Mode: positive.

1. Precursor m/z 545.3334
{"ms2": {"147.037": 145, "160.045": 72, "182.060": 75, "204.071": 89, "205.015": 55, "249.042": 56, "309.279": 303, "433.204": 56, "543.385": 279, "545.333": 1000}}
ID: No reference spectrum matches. No formula scored well. Observed at 7.5 min.

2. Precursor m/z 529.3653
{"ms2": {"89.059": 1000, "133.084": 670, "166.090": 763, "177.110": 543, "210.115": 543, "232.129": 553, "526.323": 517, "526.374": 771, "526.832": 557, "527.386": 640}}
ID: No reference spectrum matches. No formula scored well. Small ions: 89.059 C4H9O2+. Often a marker: 89.059 (polyethylene glycol unit); isomers are possible. Observed at 7.5 min.

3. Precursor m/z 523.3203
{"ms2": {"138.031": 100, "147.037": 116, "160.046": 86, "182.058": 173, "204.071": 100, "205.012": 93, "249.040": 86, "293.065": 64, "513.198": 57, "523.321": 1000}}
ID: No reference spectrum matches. No formula scored well. Observed at 7.5 min.

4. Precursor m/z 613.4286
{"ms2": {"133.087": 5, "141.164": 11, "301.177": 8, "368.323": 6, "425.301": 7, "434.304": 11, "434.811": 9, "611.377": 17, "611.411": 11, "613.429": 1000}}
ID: Ion formula probably C32H62NaO9+. A better scan would help confirm this. Observed at 7.5 min.

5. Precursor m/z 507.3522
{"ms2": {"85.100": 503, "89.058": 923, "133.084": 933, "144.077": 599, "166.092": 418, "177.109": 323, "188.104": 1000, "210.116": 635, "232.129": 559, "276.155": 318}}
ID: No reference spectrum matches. No formula scored well. Small ions: 85.100 C6H13+. Observed at 7.5 min.

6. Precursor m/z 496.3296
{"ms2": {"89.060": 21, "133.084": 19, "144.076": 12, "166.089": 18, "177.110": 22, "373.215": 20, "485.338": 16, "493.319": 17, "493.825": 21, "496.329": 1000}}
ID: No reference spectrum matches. No formula scored well. Small ions: 144.076 C5H10N3O2+, 89.060 C4H9O2+. Often a marker: 89.060 (polyethylene glycol unit); isomers are possible. Observed at 7.5 min.

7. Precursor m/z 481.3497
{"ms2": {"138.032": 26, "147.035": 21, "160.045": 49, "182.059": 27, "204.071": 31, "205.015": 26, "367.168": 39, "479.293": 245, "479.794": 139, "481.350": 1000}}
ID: Ion formula probably C26H50NaO6+. This ion alone may not settle the call. Observed at 7.6 min.

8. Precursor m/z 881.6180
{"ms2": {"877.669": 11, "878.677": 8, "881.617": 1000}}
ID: Ion formula probably C44H90NaO15+. This ion alone may not settle the call. Observed at 7.6 min.

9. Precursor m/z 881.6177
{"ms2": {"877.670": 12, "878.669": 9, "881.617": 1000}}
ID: Ion formula probably C44H90NaO15+. This ion alone may not settle the call. Observed at 7.6 min.

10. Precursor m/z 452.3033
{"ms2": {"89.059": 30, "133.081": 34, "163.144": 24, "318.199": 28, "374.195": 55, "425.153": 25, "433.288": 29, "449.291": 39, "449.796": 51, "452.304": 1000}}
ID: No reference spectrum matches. No formula scored well. Small ions: 89.059 C4H9O2+. Often a marker: 89.059 (polyethylene glycol unit); isomers are possible. Observed at 7.6 min.

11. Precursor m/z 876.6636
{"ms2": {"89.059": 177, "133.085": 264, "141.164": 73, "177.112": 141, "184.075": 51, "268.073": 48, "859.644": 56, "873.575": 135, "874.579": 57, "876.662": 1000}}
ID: Ion formula probably C44H94NO15+. A better scan would help confirm this. Observed at 7.6 min.

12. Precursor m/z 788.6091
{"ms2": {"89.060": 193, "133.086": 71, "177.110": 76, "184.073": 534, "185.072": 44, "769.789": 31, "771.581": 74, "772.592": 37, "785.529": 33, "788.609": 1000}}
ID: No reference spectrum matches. No formula scored well. Precursor loses NH3 to 771.581. Small ions: 133.086 C6H13O3+, 89.060 C4H9O2+. Often a marker: 89.060 (polyethylene glycol unit); isomers are possible. Observed at 7.6 min.

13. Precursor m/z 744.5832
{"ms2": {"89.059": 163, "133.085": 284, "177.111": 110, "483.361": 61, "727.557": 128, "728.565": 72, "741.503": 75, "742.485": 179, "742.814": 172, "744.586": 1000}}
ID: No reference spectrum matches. No formula scored well. Small ions: 89.059 C4H9O2+. Often a marker: 89.059 (polyethylene glycol unit); isomers are possible. Observed at 7.7 min.

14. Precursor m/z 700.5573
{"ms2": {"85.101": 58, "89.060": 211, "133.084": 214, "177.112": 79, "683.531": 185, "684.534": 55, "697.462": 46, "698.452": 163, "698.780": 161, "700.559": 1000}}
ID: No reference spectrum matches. No formula scored well. Small ions: 89.060 C4H9O2+, 85.101 C6H13+. Often a marker: 89.060 (polyethylene glycol unit); isomers are possible. Observed at 7.7 min.

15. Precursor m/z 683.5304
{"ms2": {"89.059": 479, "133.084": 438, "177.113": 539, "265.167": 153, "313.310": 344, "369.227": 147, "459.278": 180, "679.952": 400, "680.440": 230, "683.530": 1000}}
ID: Ion formula probably C36H75O11+. A better scan would help confirm this. Observed at 7.7 min.

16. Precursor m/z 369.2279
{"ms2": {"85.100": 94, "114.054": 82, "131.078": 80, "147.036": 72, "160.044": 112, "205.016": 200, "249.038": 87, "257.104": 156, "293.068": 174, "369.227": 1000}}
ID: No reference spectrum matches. No formula scored well. Small ions: 114.054 C5H8NO2+, 85.100 C6H13+. Observed at 7.7 min.

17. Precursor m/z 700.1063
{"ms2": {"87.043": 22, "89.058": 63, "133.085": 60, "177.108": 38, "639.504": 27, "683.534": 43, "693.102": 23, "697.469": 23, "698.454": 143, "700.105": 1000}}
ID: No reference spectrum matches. No formula scored well. Small ions: 87.043 C4H7O2+. Observed at 7.7 min.

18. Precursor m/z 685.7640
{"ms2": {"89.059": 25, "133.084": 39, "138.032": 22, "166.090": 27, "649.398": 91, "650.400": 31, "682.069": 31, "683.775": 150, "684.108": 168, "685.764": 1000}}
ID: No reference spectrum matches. No formula scored well. Small ions: 89.059 C4H9O2+. Observed at 7.7 min.

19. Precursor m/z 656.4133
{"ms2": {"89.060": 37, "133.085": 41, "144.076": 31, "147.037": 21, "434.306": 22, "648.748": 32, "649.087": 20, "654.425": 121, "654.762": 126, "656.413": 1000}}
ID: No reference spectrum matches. No formula scored well. Small ions: 133.085 C6H13O3+. Often a marker: 133.085 (polyethylene glycol unit); isomers are possible. Observed at 7.7 min.

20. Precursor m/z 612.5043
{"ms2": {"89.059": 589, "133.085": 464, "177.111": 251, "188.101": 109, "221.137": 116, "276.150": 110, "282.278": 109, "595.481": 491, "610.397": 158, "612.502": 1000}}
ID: Tentatively CCCCCCCCCCCCCCCCOCCOCCOCCOCCOCCOCCOCCOCCO or a related isomer (C32H66O9, [M+NH4]+). Observed at 7.7 min.

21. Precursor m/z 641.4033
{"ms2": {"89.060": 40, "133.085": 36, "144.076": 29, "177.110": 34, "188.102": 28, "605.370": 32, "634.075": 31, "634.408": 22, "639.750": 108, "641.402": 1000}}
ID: Ion formula probably C36H58NaO8+. A better scan would help confirm this. Observed at 7.8 min.

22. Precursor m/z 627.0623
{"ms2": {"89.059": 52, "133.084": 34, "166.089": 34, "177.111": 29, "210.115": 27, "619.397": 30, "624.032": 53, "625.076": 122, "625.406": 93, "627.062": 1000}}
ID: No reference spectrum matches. No formula scored well. Small ions: 89.059 C4H9O2+. Often a marker: 89.059 (polyethylene glycol unit); isomers are possible. Observed at 7.8 min.

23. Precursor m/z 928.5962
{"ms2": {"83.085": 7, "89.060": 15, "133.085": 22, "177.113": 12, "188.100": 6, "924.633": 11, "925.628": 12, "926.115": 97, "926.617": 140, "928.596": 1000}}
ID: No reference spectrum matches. No formula scored well. Small ions: 133.085 C6H13O3+, 89.060 C4H9O2+. Often a marker: 133.085 (polyethylene glycol unit); isomers are possible. Observed at 7.8 min.

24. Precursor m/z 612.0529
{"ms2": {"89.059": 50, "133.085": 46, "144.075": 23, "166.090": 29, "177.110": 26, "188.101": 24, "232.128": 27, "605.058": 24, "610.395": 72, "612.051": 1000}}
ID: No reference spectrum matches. No formula scored well. Small ions: 144.075 C5H10N3O2+, 89.059 C4H9O2+. Often a marker: 89.059 (polyethylene glycol unit); isomers are possible. Observed at 7.8 min.

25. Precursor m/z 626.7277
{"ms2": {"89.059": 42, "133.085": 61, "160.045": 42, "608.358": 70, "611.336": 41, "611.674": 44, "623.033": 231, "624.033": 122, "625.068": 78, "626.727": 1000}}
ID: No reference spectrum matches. No formula scored well. Small ions: 133.085 C6H13O3+, 89.059 C4H9O2+. Often a marker: 133.085 (polyethylene glycol unit), 89.059 (polyethylene glycol unit); isomers are possible. Observed at 7.8 min.

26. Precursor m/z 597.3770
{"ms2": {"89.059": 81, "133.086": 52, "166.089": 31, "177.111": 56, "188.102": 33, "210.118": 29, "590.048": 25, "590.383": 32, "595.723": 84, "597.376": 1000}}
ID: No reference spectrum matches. No formula scored well. Small ions: 133.086 C6H13O3+, 89.059 C4H9O2+. Often a marker: 133.086 (polyethylene glycol unit), 89.059 (polyethylene glycol unit); isomers are possible. Observed at 7.8 min.

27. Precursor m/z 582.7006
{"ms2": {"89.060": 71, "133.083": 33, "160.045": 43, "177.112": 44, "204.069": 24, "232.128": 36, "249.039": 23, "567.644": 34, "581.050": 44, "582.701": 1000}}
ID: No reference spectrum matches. No formula scored well. Small ions: 89.060 C4H9O2+. Often a marker: 89.060 (polyethylene glycol unit); isomers are possible. Observed at 7.8 min.

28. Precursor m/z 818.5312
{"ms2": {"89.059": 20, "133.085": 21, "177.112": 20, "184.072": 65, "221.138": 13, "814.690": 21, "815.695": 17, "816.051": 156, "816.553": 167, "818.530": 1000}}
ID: Ion formula probably C46H77NO9P+. A better scan would help confirm this. Observed at 7.8 min.

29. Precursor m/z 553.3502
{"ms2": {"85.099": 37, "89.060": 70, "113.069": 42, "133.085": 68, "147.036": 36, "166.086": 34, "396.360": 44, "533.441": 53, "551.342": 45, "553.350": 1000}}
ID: Ion formula probably C32H50NaO6+. A better scan would help confirm this. Observed at 7.9 min.

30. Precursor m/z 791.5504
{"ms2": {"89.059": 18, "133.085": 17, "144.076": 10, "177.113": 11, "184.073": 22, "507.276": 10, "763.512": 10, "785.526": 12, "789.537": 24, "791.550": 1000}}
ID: Ion formula probably C41H80N2O10P+. A better scan would help confirm this. Observed at 7.9 min.

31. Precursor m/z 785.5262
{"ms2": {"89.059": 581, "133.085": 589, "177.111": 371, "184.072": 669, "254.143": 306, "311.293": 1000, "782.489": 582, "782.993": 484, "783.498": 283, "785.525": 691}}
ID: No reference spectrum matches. No formula scored well. Small ions: 133.085 C6H13O3+, 89.059 C4H9O2+. Often a marker: 133.085 (polyethylene glycol unit), 89.059 (polyethylene glycol unit); isomers are possible. Observed at 7.9 min.

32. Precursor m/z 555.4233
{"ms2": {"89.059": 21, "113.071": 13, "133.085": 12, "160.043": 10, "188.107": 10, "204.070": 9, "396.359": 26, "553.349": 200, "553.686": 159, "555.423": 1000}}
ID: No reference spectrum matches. No formula scored well. Small ions: 133.085 C6H13O3+, 89.059 C4H9O2+. Observed at 7.9 min.

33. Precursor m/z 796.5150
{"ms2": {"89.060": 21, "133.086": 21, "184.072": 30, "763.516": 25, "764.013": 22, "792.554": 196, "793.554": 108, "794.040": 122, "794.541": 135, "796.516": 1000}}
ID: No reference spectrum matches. No formula scored well. Small ions: 133.086 C6H13O3+, 89.060 C4H9O2+. Observed at 7.9 min.

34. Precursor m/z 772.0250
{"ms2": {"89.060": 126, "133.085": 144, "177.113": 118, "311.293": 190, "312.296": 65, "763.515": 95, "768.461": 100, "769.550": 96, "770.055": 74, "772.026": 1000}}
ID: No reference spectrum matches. No formula scored well. Small ions: 89.060 C4H9O2+. Often a marker: 89.060 (polyethylene glycol unit); isomers are possible. Observed at 7.9 min.
